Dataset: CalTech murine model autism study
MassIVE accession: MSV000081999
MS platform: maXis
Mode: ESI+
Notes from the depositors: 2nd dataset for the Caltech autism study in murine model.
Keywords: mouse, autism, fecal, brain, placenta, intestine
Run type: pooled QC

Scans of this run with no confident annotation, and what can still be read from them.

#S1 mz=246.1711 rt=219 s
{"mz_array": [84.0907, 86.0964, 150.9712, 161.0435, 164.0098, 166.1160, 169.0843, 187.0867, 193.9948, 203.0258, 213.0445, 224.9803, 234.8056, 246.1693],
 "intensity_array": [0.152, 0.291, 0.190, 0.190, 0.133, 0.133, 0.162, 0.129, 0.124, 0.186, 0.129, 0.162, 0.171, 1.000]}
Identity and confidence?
The ion is C12H24NO4+. A better scan would help confirm this. Some main peaks are unassigned, so the spectrum may be mixed.

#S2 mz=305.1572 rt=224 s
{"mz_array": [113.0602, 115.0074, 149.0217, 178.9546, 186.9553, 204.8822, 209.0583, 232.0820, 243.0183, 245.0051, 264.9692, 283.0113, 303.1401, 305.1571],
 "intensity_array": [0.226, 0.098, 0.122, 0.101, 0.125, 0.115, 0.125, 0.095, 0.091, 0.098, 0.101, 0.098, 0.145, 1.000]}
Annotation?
Tentative composition C14H25O7+. The call may need more than this one scan.

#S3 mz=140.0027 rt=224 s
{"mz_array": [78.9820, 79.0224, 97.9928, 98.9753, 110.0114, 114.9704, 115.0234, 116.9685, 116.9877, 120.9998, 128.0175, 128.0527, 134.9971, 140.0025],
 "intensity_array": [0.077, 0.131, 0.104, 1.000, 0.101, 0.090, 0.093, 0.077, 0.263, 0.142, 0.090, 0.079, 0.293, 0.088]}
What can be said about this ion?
Reads as inorganic or metal-containing ion. Estimated probability 0.80.

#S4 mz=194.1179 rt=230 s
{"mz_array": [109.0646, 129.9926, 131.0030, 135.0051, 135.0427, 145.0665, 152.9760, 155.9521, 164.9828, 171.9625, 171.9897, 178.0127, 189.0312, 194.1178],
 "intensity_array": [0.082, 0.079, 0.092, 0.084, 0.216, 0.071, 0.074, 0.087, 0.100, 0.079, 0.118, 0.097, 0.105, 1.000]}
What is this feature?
Tentative composition C11H16NO2+.

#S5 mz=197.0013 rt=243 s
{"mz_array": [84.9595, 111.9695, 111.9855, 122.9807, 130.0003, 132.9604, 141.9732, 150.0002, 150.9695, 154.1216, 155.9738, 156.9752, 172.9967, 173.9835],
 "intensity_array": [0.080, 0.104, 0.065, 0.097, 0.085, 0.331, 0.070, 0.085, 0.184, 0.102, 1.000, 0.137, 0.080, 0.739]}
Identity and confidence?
Reads as inorganic or metal-containing ion. Estimated probability 0.80.

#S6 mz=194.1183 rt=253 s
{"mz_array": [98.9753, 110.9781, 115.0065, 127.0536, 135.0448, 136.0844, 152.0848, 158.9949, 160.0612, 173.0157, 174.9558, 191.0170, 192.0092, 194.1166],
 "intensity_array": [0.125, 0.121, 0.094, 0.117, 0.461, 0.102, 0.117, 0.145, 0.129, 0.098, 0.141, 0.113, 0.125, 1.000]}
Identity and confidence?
Tentative composition C11H16NO2+. A better scan would help confirm this.

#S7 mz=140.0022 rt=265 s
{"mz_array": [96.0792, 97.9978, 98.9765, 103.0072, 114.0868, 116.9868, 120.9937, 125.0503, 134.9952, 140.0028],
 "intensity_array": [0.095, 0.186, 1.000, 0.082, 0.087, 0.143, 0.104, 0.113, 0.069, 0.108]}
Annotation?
Tentative composition C2H6NO4S+. A better scan would help confirm this. Some main peaks are unassigned, so the spectrum may be mixed.

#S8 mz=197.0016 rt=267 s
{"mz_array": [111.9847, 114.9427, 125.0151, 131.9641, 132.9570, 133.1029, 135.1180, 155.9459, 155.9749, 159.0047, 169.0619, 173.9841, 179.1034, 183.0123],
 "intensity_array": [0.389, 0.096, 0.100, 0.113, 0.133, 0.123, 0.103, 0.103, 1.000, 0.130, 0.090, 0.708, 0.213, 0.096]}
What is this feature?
Tentative composition C7H5N2O3S+.

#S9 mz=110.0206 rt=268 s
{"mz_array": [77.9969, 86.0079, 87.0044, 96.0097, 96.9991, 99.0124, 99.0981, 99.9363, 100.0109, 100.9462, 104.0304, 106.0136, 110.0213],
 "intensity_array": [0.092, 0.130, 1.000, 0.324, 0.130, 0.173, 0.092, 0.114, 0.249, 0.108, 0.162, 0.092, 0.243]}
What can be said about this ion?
Likely magnesium adduct ion: MgC2H4N3O+. A better scan would help confirm this. Estimated probability 0.90.

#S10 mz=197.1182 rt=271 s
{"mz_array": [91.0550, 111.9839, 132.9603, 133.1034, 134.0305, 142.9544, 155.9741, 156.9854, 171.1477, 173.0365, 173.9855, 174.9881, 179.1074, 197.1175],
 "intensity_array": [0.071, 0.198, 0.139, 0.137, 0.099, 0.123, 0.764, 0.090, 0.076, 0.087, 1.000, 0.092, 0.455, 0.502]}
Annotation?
The ion is C11H17O3+. A better scan would help confirm this. Some main peaks are unassigned, so the spectrum may be mixed.

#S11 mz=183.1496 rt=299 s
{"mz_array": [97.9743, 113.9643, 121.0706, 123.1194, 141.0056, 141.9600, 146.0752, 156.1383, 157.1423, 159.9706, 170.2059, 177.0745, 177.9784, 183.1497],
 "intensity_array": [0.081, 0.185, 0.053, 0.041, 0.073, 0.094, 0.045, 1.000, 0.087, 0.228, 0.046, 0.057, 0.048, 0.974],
 "assignment": ["", "", "", "", "", "", "", "C9H18NO+ (HCN lost)", "", "", "", "", "", "C10H19N2O+ precursor"]}
What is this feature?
C10H19N2O+; most likely C10H18N2O as [M+H]+. No structure assigned. Estimated probability 0.85.

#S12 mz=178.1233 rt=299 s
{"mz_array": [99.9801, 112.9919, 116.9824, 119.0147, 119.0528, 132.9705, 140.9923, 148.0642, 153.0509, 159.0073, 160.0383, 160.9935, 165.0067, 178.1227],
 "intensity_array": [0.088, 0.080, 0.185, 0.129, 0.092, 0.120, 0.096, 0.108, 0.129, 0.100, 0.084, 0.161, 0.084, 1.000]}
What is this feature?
Tentative composition C11H16NO+. A better scan would help confirm this.

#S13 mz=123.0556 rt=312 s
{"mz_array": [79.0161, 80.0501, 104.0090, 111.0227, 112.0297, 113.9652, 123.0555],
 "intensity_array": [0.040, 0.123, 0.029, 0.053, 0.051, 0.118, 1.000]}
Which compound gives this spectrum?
Tentatively Nicotinamide, NC(=O)c1cccnc1 (C6H6N2O, [M+H]+).

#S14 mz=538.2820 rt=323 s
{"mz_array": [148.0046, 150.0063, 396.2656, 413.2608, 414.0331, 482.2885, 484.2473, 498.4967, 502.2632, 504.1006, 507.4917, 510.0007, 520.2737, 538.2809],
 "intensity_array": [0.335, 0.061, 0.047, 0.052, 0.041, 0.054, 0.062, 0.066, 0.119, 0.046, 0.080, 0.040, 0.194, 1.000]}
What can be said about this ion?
[M+Na]+ of C26H45NO7S; a weak lead is Taurocholic acid, CC(CCC(=O)NCCS(=O)(=O)O)C1CCC2C3C(O)CC4CC(O)CCC4(C)C3CC(O)C12C or something close to it.

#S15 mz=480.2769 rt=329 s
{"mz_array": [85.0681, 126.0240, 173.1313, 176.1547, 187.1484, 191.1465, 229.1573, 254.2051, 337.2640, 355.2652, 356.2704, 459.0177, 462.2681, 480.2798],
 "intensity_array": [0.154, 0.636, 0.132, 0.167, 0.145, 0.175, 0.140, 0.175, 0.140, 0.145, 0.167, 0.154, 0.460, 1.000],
 "assignment": ["", "", "C13H17+", "", "C14H19+", "C10H23OS+", "C16H21O+", "", "", "", "", "", "C26H40NO4S+ (H2O lost)", "C26H42NO5S+ precursor"]}
What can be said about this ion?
Tentative composition C26H42NO5S+. May be an in-source fragment. Estimated probability 0.53.

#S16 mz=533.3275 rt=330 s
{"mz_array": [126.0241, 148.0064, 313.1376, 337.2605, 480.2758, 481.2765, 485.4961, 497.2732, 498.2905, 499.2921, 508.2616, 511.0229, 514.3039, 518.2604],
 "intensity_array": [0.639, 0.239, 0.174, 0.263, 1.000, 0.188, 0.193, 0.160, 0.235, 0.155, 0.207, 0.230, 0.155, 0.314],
 "assignment": ["", "C4H6NO3S+", "C14H21N2O6+", "", "C26H42NO5S+ (2 H2O + NH3 lost)", "", "", "", "C26H44NO6S+ (H2O + NH3 lost)", "", "", "", "", ""]}
Which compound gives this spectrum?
[M+NH4]+ of C26H45NO7S; a weak lead is taurohyocholic acid, CC(CCC(=O)NCCS(=O)(=O)O)C1CCC2C3C(O)C(O)C4CC(O)CCC4(C)C3CCC12C or something close to it. A better scan would help confirm this. Estimated probability 0.52.
Chance of each structure for C26H45NO7S [M+NH4]+: taurohyocholic acid, CC(CCC(=O)NCCS(=O)(=O)O)C1CCC2C3C(O)C(O)C4CC(O)CCC4(C)C3CCC12C 0.13; something else 0.87

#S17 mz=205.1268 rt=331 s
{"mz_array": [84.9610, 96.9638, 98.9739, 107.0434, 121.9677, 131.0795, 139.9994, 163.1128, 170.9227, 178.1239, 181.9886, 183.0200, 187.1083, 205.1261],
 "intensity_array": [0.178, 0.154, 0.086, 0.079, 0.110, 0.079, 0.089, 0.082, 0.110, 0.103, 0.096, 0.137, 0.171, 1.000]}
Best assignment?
Tentative composition C10H21O2S+. A better scan would help confirm this.

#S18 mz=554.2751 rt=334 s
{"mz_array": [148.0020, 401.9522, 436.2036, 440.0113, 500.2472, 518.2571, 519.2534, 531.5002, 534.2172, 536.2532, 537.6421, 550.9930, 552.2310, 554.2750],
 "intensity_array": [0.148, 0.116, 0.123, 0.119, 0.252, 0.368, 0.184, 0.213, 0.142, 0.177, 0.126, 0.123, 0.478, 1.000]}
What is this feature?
Tentative composition C26H45NNaO8S+.

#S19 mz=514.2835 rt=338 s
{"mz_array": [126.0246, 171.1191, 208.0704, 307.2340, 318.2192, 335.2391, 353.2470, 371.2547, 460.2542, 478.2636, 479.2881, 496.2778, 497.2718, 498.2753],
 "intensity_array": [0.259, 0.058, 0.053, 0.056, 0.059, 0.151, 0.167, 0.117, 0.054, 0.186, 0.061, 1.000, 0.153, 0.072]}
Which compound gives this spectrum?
C26H44NO7S+; most likely C26H43NO7S as [M+H]+. No structure assigned.

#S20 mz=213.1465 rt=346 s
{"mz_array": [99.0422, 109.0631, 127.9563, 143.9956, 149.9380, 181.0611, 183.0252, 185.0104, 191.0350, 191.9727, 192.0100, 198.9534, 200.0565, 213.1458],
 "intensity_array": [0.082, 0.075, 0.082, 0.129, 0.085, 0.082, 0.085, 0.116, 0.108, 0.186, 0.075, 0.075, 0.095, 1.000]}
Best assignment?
Unassigned.

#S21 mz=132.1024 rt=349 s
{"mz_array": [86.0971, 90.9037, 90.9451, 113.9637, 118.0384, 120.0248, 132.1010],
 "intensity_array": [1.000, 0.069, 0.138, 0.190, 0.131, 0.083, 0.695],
 "assignment": ["C5H12N+ (CH2O2 lost)", "", "", "", "", "", "C6H14NO2+ precursor"]}
Identity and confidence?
C6H14NO2+; most likely C6H13NO2 as [M+H]+. No structure assigned. Class: Carboxylic acids and derivatives. A better scan would help confirm this. Estimated probability 0.73.
Chance of each structure for C6H13NO2 [M+H]+: Isoleucine, CCC(C)C(N)C(=O)O 0.27; Leucine, CC(C)CC(N)C(=O)O 0.04; something else 0.69

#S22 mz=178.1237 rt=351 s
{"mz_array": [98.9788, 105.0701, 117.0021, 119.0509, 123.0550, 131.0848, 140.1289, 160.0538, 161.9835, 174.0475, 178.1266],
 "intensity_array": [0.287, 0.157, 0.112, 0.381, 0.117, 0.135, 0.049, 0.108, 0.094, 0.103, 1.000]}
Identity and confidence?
Mass differences fit C3H9N to 119.0509.

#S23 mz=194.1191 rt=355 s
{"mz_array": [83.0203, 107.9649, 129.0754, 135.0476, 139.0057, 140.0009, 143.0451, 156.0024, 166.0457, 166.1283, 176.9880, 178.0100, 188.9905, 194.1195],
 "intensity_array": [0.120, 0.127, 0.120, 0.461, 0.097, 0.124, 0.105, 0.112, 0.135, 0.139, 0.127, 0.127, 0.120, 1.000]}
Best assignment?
Not annotated.

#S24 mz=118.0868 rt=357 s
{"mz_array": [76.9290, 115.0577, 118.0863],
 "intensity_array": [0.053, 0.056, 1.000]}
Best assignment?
Tentative composition C5H12NO2+. A better scan would help confirm this.

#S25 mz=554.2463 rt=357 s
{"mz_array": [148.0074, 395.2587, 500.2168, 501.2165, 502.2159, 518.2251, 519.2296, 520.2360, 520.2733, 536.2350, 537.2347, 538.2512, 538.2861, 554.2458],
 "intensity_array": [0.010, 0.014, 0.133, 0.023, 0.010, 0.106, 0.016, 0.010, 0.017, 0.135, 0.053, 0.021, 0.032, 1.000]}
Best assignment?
Mass differences fit H2O to 536.2350, 2 H2O to 518.2251, 3 H2O to 500.2168. Tentative formulas, best first: C27H35F3N3O6+ 0.11.

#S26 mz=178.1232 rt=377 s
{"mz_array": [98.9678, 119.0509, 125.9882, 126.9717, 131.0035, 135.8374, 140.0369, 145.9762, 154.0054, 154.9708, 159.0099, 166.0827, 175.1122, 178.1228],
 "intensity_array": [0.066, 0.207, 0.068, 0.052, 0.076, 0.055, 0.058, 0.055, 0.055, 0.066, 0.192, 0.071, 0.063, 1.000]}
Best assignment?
Tentative composition C11H16NO+. A better scan would help confirm this.

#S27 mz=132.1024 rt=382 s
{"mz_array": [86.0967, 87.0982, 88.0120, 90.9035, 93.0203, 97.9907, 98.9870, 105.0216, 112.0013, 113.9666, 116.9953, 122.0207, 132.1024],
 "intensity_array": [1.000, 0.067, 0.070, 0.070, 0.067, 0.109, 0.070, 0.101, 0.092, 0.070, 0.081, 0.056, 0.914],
 "assignment": ["C5H12N+ (CH2O2 lost)", "", "", "", "", "", "", "", "", "", "", "", "C6H14NO2+ precursor"]}
What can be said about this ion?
C6H14NO2+; most likely C6H13NO2 as [M+H]+. No structure assigned. Class: Carboxylic acids and derivatives. Estimated probability 0.86.
Chance of each structure for C6H13NO2 [M+H]+: Leucine, CC(C)CC(N)C(=O)O 0.13; Isoleucine, CCC(C)C(N)C(=O)O 0.05; something else 0.82

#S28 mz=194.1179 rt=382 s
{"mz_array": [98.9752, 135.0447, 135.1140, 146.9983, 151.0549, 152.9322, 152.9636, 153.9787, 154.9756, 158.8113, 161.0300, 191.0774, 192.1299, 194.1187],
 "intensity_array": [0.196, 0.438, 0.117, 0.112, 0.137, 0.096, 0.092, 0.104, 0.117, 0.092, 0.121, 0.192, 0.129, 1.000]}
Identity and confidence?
Tentative composition C11H16NO2+.

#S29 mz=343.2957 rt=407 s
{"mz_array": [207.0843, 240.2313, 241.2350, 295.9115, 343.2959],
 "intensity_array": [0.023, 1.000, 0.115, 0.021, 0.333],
 "assignment": ["", "C15H30NO+", "", "", "C19H39N2O3+ precursor"]}
Annotation?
Tentative composition C19H39N2O3+. Class: Carboxylic acids and derivatives. Estimated probability 0.88.
